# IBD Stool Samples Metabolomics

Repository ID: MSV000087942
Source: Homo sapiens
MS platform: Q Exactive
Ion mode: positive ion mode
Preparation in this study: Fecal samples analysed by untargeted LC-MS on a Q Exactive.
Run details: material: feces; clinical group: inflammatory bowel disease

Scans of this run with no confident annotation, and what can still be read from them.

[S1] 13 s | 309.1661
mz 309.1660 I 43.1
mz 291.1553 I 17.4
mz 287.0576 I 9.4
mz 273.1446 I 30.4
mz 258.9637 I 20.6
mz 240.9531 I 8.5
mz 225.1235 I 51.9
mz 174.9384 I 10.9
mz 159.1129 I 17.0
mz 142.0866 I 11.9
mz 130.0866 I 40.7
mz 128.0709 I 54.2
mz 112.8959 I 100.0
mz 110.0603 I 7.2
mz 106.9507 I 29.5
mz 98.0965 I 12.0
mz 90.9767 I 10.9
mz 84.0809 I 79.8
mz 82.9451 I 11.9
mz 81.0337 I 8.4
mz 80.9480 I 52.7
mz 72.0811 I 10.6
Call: The ion is C12H25N2O7+. Confidence 1.00.
Peak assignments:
- 309.1660 C12H25N2O7+ (precursor)
- 291.1553 C12H23N2O6+ loss of H2O
- 273.1446 C12H21N2O5+ loss of 2 H2O
- 225.1235 C11H17N2O3+ loss of CH8O4
- 159.1129 C7H15N2O2+
- 142.0866 C7H12NO2+
- 130.0866 C6H12NO2+
- 128.0709 C6H10NO2+
- 110.0603 C6H8NO+
- 98.0965 C6H12N+
- 84.0809 C5H10N+
- 81.0337 C5H5O+
- 72.0811 C4H10N+

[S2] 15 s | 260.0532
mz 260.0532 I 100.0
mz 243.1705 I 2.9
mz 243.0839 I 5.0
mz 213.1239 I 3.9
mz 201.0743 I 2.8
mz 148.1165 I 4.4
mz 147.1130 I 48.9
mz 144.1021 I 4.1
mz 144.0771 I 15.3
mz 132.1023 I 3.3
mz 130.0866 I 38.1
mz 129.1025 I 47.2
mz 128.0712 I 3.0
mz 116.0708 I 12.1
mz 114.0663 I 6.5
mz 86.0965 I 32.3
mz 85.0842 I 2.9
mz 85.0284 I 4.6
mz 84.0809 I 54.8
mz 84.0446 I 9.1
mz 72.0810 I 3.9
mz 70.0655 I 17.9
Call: Ion formula probably C6H15NO8P+. This spectrum alone may not be enough to confirm it. Confidence 0.70.
Ranked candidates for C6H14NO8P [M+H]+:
- glycero-3-phosphoserine, NC(COP(=O)(O)OCC(O)CO)C(=O)O 0.46
- not listed 0.54
Peak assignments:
- 260.0532 C6H15NO8P+ (precursor)
- 130.0866 C6H12NO2+
- 128.0712 C6H10NO2+
- 116.0708 C5H10NO2+
- 86.0965 C5H12N+
- 85.0284 C4H5O2+
- 84.0809 C5H10N+
- 84.0446 C4H6NO+
- 72.0810 C4H10N+
- 70.0655 C4H8N+

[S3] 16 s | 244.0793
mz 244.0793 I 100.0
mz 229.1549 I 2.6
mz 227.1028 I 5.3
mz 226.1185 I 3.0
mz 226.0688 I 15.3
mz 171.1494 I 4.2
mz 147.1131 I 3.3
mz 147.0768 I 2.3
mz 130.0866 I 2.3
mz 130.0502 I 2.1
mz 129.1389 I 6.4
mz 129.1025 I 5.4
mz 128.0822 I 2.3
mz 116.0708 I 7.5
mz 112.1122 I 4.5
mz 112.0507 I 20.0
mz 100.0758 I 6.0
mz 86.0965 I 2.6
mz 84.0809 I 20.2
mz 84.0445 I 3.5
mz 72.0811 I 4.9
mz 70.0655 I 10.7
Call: Likely formula C8H15NO6 ([M+Na]+, ion C8H15NNaO6+). Class: Organooxygen compounds. Confidence 0.85.
Ranked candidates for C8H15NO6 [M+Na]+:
- N-acetylglucosamine, CC(=O)NC1C(O)OC(CO)C(O)C1O 0.25
- CN(C=O)C1C(O)OC(CO)C(O)C1O 0.14
- N-Acetyl-D-Mannosamine, CC(=O)NC(C=O)C(O)C(O)C(O)CO 0.09
- not listed 0.52
Peak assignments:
- 244.0793 C8H15NNaO6+ (precursor)
- 226.0688 C8H13NNaO5+ loss of H2O
- 130.0866 C6H12NO2+
- 130.0502 C5H8NO3+
- 116.0708 C5H10NO2+
- 100.0758 C5H10NO+
- 86.0965 C5H12N+
- 84.0809 C5H10N+
- 84.0445 C4H6NO+
- 72.0811 C4H10N+
- 70.0655 C4H8N+

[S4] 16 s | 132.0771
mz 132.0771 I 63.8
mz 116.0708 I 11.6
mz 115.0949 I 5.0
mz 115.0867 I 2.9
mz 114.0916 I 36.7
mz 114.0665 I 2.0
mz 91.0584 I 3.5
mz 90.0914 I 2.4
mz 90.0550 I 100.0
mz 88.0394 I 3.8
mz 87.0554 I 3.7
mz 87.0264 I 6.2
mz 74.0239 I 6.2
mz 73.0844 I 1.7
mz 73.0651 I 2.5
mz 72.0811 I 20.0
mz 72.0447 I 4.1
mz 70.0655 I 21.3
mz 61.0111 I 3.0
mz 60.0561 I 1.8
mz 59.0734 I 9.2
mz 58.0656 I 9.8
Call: [M+H]+ of C4H9N3O2; best candidate, uncertain: Creatine, CN(CC(=O)O)C(=N)N. Class: Carboxylic acids and derivatives. Confidence 0.68.
Ranked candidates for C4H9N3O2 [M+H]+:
- Creatine, CN(CC(=O)O)C(=N)N 0.68
- not listed 0.32
Peak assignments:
- 132.0771 C4H10N3O2+ (precursor)
- 90.0550 C3H8NO2+ loss of CH2N2
- 74.0239 C2H4NO2+ loss of C2H6N2
- 72.0447 C3H6NO+ loss of CH4N2O
- 58.0656 C3H8N+ loss of CH2N2O2

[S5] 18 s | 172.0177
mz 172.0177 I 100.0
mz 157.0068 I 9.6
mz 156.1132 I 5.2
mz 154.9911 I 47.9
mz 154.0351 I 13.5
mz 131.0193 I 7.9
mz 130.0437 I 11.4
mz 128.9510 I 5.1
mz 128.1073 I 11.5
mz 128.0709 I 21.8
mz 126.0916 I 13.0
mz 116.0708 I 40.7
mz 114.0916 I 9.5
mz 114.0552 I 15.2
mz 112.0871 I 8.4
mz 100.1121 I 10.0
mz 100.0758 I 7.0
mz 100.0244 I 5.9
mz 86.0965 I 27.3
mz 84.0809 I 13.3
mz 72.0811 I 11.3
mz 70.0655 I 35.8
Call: Losses from the precursor: NH3 to 154.9911. Formula: undetermined. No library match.

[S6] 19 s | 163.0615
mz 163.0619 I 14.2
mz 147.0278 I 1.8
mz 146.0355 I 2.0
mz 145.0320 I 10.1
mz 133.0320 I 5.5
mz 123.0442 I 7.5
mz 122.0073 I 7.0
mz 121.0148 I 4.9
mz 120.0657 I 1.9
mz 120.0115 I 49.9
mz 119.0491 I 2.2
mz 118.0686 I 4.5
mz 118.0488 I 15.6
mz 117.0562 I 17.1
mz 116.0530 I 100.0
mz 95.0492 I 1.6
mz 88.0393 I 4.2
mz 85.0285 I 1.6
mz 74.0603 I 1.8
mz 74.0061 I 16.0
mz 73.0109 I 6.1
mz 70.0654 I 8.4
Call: [M+H]+ of C6H11NO2S; best candidate, uncertain: S-allyl-L-cysteine, C=CCSCC(N)C(=O)O. Class: Carboxylic acids and derivatives. The selected precursor is its M+1 isotope peak. Confidence 0.53.

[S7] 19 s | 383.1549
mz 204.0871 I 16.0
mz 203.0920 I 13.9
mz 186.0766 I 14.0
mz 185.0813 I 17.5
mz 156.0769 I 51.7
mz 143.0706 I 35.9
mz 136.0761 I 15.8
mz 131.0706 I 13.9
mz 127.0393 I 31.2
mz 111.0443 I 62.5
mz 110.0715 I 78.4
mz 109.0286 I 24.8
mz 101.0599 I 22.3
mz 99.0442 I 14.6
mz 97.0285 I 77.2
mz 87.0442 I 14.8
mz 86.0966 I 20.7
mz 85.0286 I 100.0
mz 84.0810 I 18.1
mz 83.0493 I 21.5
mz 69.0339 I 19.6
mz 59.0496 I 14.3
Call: Losses from the precursor: C6H12O6 to 203.0920, C12H20O10 to 59.0496. Fragments with one fitting formula: 156.0769 C6H10N3O2+, 143.0706 C7H11O3+, 136.0761 C8H10NO+, 131.0706 C6H11O3+, 127.0393 C6H7O3+, 111.0443 C6H7O2+, 110.0715 C5H8N3+, 109.0286 C6H5O2+, 101.0599 C5H9O2+, 99.0442 C5H7O2+, 97.0285 C5H5O2+, 87.0442 C4H7O2+, 86.0966 C5H12N+, 85.0286 C4H5O2+, 84.0810 C5H10N+, 83.0493 C5H7O+, 69.0339 C4H5O+, 59.0496 C3H7O+. Commonly read as 136.0761 (tyrosine immonium), 110.0715 (histidine immonium), 86.0966 (leucine or isoleucine immonium), though other structures fit. Formula: undetermined. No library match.

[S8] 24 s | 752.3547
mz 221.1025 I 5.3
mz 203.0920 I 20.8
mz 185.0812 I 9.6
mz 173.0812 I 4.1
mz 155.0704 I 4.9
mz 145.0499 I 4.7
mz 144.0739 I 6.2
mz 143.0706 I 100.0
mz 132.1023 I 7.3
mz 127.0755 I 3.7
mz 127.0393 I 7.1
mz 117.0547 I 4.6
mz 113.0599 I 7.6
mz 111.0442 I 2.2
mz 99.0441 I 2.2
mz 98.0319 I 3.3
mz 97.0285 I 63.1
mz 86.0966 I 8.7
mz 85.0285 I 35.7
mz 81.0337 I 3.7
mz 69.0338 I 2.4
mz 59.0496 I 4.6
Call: Candidate ion formulas, none certain: C30H58NO20+ (93% of fragment height); C41H51N3NaO9+ (93% of fragment height). Assuming C30H58NO20+: assigned ions: 221.1025 C9H17O6+, 203.0920 C9H15O5+, 185.0812 C9H13O4+, 173.0812 C8H13O4+, 155.0704 C8H11O3+, 145.0499 C6H9O4+, 143.0706 C7H11O3+, 127.0393 C6H7O3+, 117.0547 C5H9O3+, 113.0599 C6H9O2+, 97.0285 C5H5O2+, 85.0285 C4H5O2+, 59.0496 C3H7O+. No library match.

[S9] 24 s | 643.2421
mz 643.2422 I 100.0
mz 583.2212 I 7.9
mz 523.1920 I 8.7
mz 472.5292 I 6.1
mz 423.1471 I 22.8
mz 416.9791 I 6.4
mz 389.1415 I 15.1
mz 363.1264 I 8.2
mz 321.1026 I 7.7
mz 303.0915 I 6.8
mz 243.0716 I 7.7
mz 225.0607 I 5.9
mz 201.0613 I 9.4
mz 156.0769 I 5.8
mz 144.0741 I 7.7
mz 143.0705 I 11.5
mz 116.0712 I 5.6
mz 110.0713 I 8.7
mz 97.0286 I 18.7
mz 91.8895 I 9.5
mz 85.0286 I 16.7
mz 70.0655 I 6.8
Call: Losses from the precursor: C2H4O2 to 583.2212. Fragments with one fitting formula: 156.0769 C6H10N3O2+, 143.0705 C7H11O3+, 116.0712 C5H10NO2+, 110.0713 C5H8N3+, 97.0286 C5H5O2+, 85.0286 C4H5O2+, 70.0655 C4H8N+. Commonly read as 110.0713 (histidine immonium), 70.0655 (proline immonium), though other structures fit. Formula: undetermined. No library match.

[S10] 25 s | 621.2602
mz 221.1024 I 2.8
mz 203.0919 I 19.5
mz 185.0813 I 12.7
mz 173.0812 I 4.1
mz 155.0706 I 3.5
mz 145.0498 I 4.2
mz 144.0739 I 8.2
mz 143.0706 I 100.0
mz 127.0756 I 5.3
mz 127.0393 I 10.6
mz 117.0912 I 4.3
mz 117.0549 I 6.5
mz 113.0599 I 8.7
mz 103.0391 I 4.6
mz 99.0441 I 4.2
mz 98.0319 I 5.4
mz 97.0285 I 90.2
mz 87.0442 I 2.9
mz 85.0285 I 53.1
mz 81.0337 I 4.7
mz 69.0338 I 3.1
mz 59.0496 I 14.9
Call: Ion formula probably C24H45O18+. Class: Organooxygen compounds. Confidence 0.81.
Peak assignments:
- 203.0919 C9H15O5+
- 185.0813 C9H13O4+
- 173.0812 C8H13O4+
- 145.0498 C6H9O4+
- 143.0706 C7H11O3+
- 127.0756 C7H11O2+
- 127.0393 C6H7O3+
- 117.0912 C6H13O2+
- 117.0549 C5H9O3+
- 113.0599 C6H9O2+
- 103.0391 C4H7O3+
- 99.0441 C5H7O2+
- 97.0285 C5H5O2+
- 85.0285 C4H5O2+
- 81.0337 C5H5O+
- 59.0496 C3H7O+

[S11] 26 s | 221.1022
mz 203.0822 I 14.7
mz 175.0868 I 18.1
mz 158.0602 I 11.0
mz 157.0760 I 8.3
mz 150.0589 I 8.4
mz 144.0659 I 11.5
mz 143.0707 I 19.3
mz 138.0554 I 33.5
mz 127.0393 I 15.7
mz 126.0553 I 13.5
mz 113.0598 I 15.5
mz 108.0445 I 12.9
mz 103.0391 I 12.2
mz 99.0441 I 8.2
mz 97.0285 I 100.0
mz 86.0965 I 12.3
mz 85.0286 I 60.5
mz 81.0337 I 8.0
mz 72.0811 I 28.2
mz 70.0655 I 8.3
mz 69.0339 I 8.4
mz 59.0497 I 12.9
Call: Losses from the precursor: C6H10O5 to 59.0497. Fragments with one fitting formula: 144.0659 C6H10NO3+, 143.0707 C7H11O3+, 138.0554 C7H8NO2+, 126.0553 C6H8NO2+, 113.0598 C6H9O2+, 108.0445 C6H6NO+, 103.0391 C4H7O3+, 99.0441 C5H7O2+, 86.0965 C5H12N+, 85.0286 C4H5O2+, 72.0811 C4H10N+, 70.0655 C4H8N+, 69.0339 C4H5O+, 59.0497 C3H7O+. Formula: undetermined. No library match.

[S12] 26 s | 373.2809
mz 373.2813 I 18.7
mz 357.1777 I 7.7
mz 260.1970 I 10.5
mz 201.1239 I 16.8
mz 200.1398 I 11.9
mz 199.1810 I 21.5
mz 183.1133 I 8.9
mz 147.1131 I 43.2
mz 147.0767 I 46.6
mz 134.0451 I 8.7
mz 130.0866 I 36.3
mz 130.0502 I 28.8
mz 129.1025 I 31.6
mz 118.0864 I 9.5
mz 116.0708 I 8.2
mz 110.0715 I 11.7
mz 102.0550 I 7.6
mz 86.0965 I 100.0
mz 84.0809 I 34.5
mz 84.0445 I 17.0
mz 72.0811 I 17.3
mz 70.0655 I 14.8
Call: Tentatively leucylisoleucyllysine, CCC(C)C(NC(=O)C(N)CC(C)C)C(=O)NC(CCCCN)C(=O)O or a related isomer (C18H36N4O4, [M+H]+). Class: Polypeptides. Confidence 0.52.
Peak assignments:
- 373.2813 C18H37N4O4+ (precursor)
- 260.1970 C12H26N3O3+
- 201.1239 C9H17N2O3+
- 200.1398 C9H18N3O2+
- 199.1810 C11H23N2O+
- 183.1133 C9H15N2O2+
- 147.1131 C6H15N2O2+
- 147.0767 C5H11N2O3+
- 134.0451 C4H8NO4+
- 130.0866 C6H12NO2+
- 130.0502 C5H8NO3+
- 129.1025 C6H13N2O+
- 118.0864 C5H12NO2+
- 116.0708 C5H10NO2+
- 110.0715 C5H8N3+
- 102.0550 C4H8NO2+
- 86.0965 C5H12N+
- 84.0809 C5H10N+
- 84.0445 C4H6NO+
- 72.0811 C4H10N+
- 70.0655 C4H8N+

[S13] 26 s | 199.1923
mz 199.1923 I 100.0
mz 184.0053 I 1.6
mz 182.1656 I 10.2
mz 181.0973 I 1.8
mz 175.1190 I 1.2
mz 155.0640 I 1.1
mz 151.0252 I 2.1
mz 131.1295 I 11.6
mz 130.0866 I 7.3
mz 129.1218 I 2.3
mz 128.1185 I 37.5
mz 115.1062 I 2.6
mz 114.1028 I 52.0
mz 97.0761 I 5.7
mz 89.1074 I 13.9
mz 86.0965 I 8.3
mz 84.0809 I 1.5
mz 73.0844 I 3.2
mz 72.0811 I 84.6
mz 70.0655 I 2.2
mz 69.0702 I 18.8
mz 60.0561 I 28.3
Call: [M+H]+ of C10H22N4; best candidate, uncertain: 1-(4-aminobutyl)-2-(3-methylbut-2-enyl)guanidine, CC(C)=CCNC(=N)NCCCCN. Class: Organonitrogen compounds. Confidence 0.54.
Ranked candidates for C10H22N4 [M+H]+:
- 1-(4-aminobutyl)-2-(3-methylbut-2-enyl)guanidine, CC(C)=CCNC(=N)NCCCCN 0.54
- C=CC(C)(C)NC(=N)NCCCCN (in silico) 0.04
- not listed 0.42
Peak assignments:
- 199.1923 C10H23N4+ (precursor)
- 182.1656 C10H20N3+ loss of NH3
- 131.1295 C5H15N4+ loss of C5H8
- 128.1185 C6H14N3+ loss of C4H9N
- 114.1028 C5H12N3+ loss of C5H11N
- 97.0761 C5H9N2+
- 89.1074 C4H13N2+
- 86.0965 C5H12N+
- 72.0811 C4H10N+
- 69.0702 C5H9+

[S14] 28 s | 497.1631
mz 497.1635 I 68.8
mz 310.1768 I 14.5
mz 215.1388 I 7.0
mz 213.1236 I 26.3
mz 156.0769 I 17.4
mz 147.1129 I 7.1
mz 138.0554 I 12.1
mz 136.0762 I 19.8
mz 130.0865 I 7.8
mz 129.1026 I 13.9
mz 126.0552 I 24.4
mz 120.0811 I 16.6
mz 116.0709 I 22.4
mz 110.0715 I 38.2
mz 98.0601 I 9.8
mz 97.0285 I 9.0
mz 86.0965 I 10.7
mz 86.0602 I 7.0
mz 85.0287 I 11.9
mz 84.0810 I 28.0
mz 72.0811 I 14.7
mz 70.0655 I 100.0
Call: Fragments with one fitting formula: 156.0769 C6H10N3O2+, 147.1129 C6H15N2O2+, 138.0554 C7H8NO2+, 136.0762 C8H10NO+, 130.0865 C6H12NO2+, 129.1026 C6H13N2O+, 126.0552 C6H8NO2+, 120.0811 C8H10N+, 116.0709 C5H10NO2+, 110.0715 C5H8N3+, 98.0601 C5H8NO+, 97.0285 C5H5O2+, 86.0965 C5H12N+, 86.0602 C4H8NO+, 85.0287 C4H5O2+, 84.0810 C5H10N+, 72.0811 C4H10N+, 70.0655 C4H8N+. Commonly read as 136.0762 (tyrosine immonium), 120.0811 (phenylalanine immonium), 110.0715 (histidine immonium), though other structures fit. Formula: undetermined. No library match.

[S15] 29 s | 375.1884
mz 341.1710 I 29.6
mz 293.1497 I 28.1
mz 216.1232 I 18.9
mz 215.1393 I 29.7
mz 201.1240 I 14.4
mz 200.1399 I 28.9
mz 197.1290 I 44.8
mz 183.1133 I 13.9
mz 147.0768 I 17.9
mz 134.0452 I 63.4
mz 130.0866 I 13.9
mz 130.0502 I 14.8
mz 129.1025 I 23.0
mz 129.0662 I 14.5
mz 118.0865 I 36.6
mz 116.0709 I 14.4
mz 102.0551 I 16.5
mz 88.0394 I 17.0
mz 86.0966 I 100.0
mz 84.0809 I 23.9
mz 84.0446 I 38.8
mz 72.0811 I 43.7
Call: Tentatively Leu-Asp-Gln, CC(C)CC(N)C(=O)NC(CC(=O)O)C(=O)NC(CCC(N)=O)C(=O)O or a related isomer (C15H26N4O7, [M+H]+). Confidence 0.52.
Peak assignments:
- 216.1232 C10H18NO4+
- 215.1393 C10H19N2O3+
- 201.1240 C9H17N2O3+
- 200.1399 C9H18N3O2+
- 197.1290 C10H17N2O2+
- 183.1133 C9H15N2O2+
- 147.0768 C5H11N2O3+
- 134.0452 C4H8NO4+
- 130.0866 C6H12NO2+
- 130.0502 C5H8NO3+
- 129.1025 C6H13N2O+
- 129.0662 C5H9N2O2+
- 118.0865 C5H12NO2+
- 116.0709 C5H10NO2+
- 102.0551 C4H8NO2+
- 88.0394 C3H6NO2+
- 86.0966 C5H12N+
- 84.0809 C5H10N+
- 84.0446 C4H6NO+
- 72.0811 C4H10N+

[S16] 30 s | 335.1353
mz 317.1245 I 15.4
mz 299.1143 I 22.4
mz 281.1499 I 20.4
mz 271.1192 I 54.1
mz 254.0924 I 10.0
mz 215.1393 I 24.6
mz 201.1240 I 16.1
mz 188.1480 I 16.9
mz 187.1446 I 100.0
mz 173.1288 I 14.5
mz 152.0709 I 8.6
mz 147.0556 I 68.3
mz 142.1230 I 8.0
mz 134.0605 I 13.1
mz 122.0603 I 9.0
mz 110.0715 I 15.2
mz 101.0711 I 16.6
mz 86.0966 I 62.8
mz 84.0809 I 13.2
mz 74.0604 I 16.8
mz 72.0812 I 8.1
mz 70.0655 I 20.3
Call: Ion formula probably C15H19N4O5+. Confidence 0.70.
Peak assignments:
- 317.1245 C15H17N4O4+ loss of H2O
- 299.1143 C15H15N4O3+ loss of 2 H2O
- 271.1192 C14H15N4O2+ loss of CH2O2 + H2O
- 254.0924 C14H12N3O2+ loss of CH7NO3
- 152.0709 C8H10NO2+
- 147.0556 C8H7N2O+
- 134.0605 C8H8NO+
- 122.0603 C7H8NO+
- 110.0715 C5H8N3+
- 101.0711 C4H9N2O+
- 86.0966 C5H12N+
- 84.0809 C5H10N+
- 74.0604 C3H8NO+
- 72.0812 C4H10N+
- 70.0655 C4H8N+

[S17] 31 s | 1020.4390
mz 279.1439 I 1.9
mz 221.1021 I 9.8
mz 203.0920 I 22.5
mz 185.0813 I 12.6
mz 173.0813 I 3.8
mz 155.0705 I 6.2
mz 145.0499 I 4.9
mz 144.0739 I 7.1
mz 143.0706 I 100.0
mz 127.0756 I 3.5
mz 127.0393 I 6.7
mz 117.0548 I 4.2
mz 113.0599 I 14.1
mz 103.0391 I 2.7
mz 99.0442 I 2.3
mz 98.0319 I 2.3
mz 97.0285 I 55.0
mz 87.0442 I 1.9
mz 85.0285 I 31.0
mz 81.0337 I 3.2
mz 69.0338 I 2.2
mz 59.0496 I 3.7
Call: Fragments with one fitting formula: 155.0705 C8H11O3+, 143.0706 C7H11O3+, 127.0393 C6H7O3+, 113.0599 C6H9O2+, 97.0285 C5H5O2+, 85.0285 C4H5O2+. Formula: undetermined. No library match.

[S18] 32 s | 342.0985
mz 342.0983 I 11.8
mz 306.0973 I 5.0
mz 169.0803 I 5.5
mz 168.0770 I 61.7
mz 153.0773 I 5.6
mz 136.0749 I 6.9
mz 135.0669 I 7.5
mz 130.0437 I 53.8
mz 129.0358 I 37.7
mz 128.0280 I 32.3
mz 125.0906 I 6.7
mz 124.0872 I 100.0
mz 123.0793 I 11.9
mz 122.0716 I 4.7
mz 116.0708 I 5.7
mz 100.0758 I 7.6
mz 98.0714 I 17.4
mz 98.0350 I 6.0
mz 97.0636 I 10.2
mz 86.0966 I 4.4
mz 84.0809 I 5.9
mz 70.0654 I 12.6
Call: Fragments with one fitting formula: 168.0770 C7H10N3O2+, 153.0773 C6H9N4O+, 135.0669 C6H7N4+, 124.0872 C6H10N3+, 116.0708 C5H10NO2+, 100.0758 C5H10NO+, 98.0714 C4H8N3+, 98.0350 C3H4N3O+, 84.0809 C5H10N+, 70.0654 C4H8N+. Formula: undetermined. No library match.

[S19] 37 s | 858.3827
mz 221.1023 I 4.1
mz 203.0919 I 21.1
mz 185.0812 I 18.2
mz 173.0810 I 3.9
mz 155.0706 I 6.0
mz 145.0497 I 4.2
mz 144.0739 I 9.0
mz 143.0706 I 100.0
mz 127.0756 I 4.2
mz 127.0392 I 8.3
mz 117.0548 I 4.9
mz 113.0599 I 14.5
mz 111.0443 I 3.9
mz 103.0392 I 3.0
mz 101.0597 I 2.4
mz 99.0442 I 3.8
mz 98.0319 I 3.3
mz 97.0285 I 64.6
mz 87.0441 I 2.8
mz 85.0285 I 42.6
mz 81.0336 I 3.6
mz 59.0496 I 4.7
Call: Ion formula probably C33H64NO24+. Confidence 0.58.
Peak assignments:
- 221.1023 C9H17O6+
- 203.0919 C9H15O5+
- 185.0812 C9H13O4+
- 155.0706 C8H11O3+
- 145.0497 C6H9O4+
- 143.0706 C7H11O3+
- 127.0756 C7H11O2+
- 127.0392 C6H7O3+
- 117.0548 C5H9O3+
- 113.0599 C6H9O2+
- 97.0285 C5H5O2+
- 85.0285 C4H5O2+
- 59.0496 C3H7O+

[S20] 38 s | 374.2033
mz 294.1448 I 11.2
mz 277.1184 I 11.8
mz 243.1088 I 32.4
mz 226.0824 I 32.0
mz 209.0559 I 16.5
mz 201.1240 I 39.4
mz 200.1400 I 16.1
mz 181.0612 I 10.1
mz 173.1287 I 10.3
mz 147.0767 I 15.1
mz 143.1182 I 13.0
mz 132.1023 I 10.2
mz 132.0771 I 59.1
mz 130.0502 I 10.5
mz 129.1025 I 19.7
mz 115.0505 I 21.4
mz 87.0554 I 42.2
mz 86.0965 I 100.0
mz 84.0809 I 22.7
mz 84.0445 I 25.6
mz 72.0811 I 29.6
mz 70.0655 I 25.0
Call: Tentatively Asn-Gln-Ile, CCC(C)C(NC(=O)C(CCC(N)=O)NC(=O)C(N)CC(N)=O)C(=O)O or a related isomer (C15H27N5O6, [M+H]+). Confidence 0.50.
Ranked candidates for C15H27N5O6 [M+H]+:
- Asn-Gln-Ile, CCC(C)C(NC(=O)C(CCC(N)=O)NC(=O)C(N)CC(N)=O)C(=O)O 0.20
- Asn-Gln-Leu, CC(C)CC(NC(=O)C(CCC(N)=O)NC(=O)C(N)CC(N)=O)C(=O)O 0.11
- not listed 0.69
Peak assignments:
- 294.1448 C14H20N3O4+ loss of CH8N2O2
- 277.1184 C14H17N2O4+ loss of CH11N3O2
- 243.1088 C9H15N4O4+
- 226.0824 C9H12N3O4+
- 201.1240 C9H17N2O3+
- 200.1400 C9H18N3O2+
- 181.0612 C8H9N2O3+
- 173.1287 C8H17N2O2+
- 147.0767 C5H11N2O3+
- 143.1182 C7H15N2O+
- 132.1023 C6H14NO2+
- 132.0771 C4H10N3O2+
- 130.0502 C5H8NO3+
- 129.1025 C6H13N2O+
- 115.0505 C4H7N2O2+
- 87.0554 C3H7N2O+
- 86.0965 C5H12N+
- 84.0809 C5H10N+
- 84.0445 C4H6NO+
- 72.0811 C4H10N+
- 70.0655 C4H8N+

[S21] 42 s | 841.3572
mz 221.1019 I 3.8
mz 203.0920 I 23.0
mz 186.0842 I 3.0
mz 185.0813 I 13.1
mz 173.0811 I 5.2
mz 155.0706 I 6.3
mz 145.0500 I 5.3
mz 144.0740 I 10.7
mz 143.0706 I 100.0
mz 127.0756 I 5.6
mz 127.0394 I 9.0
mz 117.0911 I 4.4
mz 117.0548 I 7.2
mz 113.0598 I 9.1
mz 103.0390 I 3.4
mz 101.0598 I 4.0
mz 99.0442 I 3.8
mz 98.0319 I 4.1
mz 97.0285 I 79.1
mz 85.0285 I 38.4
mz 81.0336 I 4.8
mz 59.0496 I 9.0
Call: Fragments with one fitting formula: 173.0811 C8H13O4+, 155.0706 C8H11O3+, 145.0500 C6H9O4+, 143.0706 C7H11O3+, 127.0756 C7H11O2+, 127.0394 C6H7O3+, 117.0548 C5H9O3+, 113.0598 C6H9O2+, 97.0285 C5H5O2+, 85.0285 C4H5O2+, 59.0496 C3H7O+. Formula: undetermined. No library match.

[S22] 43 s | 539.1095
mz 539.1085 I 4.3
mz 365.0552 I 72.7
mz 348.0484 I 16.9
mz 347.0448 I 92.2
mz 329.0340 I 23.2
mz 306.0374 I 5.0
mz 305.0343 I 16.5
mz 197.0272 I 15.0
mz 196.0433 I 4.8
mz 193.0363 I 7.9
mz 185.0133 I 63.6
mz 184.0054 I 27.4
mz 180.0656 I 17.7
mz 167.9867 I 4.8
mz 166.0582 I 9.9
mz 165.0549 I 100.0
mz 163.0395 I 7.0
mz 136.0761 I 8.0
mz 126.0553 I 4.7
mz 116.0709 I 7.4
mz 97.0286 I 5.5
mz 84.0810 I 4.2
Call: Fragments with one fitting formula: 136.0761 C8H10NO+, 116.0709 C5H10NO2+, 97.0286 C5H5O2+. Formula: undetermined. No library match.
